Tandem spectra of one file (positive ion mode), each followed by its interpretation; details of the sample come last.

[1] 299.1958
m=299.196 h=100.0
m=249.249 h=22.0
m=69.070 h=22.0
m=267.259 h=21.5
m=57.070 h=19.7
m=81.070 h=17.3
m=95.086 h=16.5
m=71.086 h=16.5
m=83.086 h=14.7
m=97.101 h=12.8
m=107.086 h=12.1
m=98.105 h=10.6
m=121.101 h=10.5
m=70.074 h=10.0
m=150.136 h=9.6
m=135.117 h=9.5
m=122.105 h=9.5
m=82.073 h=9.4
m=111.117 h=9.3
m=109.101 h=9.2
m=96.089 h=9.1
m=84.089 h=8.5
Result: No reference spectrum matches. No confident formula. Low-mass fragments fit 135.117 C10H15+, 111.117 C8H15+, 109.101 C8H13+, 107.086 C8H11+, 97.101 C7H13+, 95.086 C7H11+, 83.086 C6H11+, 81.070 C6H9+, 71.086 C5H11+, 69.070 C5H9+, 57.070 C4H9+. Eluted at 481 s.

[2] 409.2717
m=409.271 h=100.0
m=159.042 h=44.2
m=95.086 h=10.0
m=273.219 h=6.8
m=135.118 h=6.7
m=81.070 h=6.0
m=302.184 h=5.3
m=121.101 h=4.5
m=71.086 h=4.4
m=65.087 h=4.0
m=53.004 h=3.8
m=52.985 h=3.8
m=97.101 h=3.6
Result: Ion formula probably C25H38NaO3+. Eluted at 502 s.
Peak assignments: 409.271 = C25H38NaO3+ precursor; 273.219 = C17H30NaO+; 159.042 = C8H8NaO2+; 135.118 = C10H15+; 97.101 = C7H13+; 95.086 = C7H11+; 81.070 = C6H9+; 71.086 = C5H11+

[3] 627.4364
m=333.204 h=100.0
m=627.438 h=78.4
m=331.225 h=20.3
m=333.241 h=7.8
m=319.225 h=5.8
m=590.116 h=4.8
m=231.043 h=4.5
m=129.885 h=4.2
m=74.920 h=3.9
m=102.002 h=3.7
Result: Ion formula probably C40H60NaO4+. This ion alone may not settle the call. Eluted at 536 s.
Peak assignments: 627.438 = C40H60NaO4+ precursor; 333.241 = C19H34NaO3+; 333.204 = C18H30NaO4+; 331.225 = C19H32NaO3+; 319.225 = C18H32NaO3+

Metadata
Source given for the study: environmental samples
MS platform: Q Exactive
Sample: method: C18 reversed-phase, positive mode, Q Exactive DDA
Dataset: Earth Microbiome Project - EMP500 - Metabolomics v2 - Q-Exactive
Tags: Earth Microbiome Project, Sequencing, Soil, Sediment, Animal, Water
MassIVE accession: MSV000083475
